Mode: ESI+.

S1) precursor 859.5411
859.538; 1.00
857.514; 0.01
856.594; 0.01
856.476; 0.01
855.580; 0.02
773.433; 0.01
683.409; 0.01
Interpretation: Tentative composition C43H80NaO15+. This scan alone may not settle the call. RT 4.7 min.

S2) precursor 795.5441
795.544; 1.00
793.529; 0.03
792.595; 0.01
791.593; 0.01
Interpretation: Tentative composition C39H80NaO14+. Another ion of the same compound would help confirm this. RT 4.8 min.

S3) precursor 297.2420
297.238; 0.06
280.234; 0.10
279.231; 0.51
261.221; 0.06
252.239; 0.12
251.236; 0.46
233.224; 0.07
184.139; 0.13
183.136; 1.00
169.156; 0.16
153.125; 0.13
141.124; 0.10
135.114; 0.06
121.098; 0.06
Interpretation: Ion C18H33O3+, likely [M+H]+ of C18H32O3; structure open. Confidence 0.85. RT 4.7 min.
Annotated peaks: 297.238 C18H33O3+ precursor; 279.231 C18H31O2+ (H2O lost); 261.221 C18H29O+ (2 H2O lost); 251.236 C17H31O+ (CH2O2 lost); 233.224 C17H29+ (CH2O2 + H2O lost); 183.136 C11H19O2+; 153.125 C10H17O+

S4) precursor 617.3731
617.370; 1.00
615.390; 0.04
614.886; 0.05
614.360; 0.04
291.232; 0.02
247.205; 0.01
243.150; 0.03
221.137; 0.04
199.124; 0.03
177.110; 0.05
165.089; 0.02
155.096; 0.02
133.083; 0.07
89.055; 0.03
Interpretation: Tentative composition C28H57O14+. This scan alone may not settle the call. RT 4.6 min.

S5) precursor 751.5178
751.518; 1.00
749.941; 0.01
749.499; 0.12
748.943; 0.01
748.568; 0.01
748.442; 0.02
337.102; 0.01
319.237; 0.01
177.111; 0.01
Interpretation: Composition C37H76NaO13+; not identified further. Another ion of the same compound would help confirm this. RT 4.8 min.

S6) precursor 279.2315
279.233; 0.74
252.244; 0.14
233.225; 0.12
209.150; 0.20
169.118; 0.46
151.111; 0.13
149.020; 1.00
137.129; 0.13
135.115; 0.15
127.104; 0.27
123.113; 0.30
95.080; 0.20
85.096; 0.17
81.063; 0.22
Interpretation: Composition C18H31O2+; not identified further. This scan alone may not settle the call. Much of the strong signal is not assigned to this ion. RT 4.7 min.

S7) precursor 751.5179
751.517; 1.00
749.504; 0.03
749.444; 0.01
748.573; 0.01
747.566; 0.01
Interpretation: Composition C37H76NaO13+; not identified further. Another ion of the same compound would help confirm this. RT 4.8 min.

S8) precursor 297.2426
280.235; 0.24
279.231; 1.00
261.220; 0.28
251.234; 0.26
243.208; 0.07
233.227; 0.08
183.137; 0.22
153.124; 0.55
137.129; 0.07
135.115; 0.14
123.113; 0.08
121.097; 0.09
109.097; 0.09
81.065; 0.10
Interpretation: Ion C18H33O3+, likely [M+H]+ of C18H32O3; structure open. Confidence 0.85. RT 4.7 min.
Annotated peaks: 279.231 C18H31O2+ (H2O lost); 261.220 C18H29O+ (2 H2O lost); 251.234 C17H31O+ (CH2O2 lost); 243.208 C18H27+ (3 H2O lost); 233.227 C17H29+ (CH2O2 + H2O lost); 183.137 C11H19O2+; 135.115 C10H15+

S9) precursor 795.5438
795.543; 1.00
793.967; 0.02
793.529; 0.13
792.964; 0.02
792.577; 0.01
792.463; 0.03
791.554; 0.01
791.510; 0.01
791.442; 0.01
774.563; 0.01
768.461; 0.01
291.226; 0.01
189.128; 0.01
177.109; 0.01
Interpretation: Tentative composition C39H80NaO14+. Another ion of the same compound would help confirm this. RT 4.8 min.

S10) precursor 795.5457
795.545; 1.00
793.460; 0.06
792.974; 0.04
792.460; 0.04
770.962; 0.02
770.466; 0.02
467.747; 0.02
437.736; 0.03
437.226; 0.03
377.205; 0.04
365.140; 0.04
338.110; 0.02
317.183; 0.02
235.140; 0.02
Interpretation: Tentative composition C39H80NaO14+. Another ion of the same compound would help confirm this. RT 4.5 min.

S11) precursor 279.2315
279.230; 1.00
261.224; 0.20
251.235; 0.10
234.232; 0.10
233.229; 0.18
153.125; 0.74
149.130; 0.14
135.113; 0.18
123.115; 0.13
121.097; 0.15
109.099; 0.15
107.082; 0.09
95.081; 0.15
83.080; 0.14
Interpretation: Composition C18H31O2+; not identified further. Much of the strong signal is not assigned to this ion. RT 4.7 min.

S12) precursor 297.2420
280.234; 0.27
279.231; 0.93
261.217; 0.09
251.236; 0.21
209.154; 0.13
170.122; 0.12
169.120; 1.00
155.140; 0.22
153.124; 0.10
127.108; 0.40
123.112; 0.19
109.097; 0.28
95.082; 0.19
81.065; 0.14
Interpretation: Composition C18H33O3+; not identified further. This scan alone may not settle the call. Much of the strong signal is not assigned to this ion. RT 4.7 min.

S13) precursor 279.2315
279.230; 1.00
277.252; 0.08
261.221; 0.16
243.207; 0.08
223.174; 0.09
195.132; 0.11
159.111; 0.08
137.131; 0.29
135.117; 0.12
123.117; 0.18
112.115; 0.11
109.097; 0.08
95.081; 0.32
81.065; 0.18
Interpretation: Composition C18H31O2+; not identified further. RT 4.5 min.

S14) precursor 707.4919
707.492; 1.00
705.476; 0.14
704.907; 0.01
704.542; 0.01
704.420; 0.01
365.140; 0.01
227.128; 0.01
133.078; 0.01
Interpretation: Tentative composition C35H72NaO12+. Another ion of the same compound would help confirm this. RT 4.8 min.

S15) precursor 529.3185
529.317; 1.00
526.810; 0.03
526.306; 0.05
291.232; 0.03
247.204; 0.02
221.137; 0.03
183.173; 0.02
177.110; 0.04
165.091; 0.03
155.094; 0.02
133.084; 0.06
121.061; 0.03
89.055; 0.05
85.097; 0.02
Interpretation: Formula: undetermined. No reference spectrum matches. RT 4.7 min.

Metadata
Source: Homo sapiens
Mass spectrometer: maXis
Material: skin
Clinical group: healthy
Project: DrugMetabolism
MassIVE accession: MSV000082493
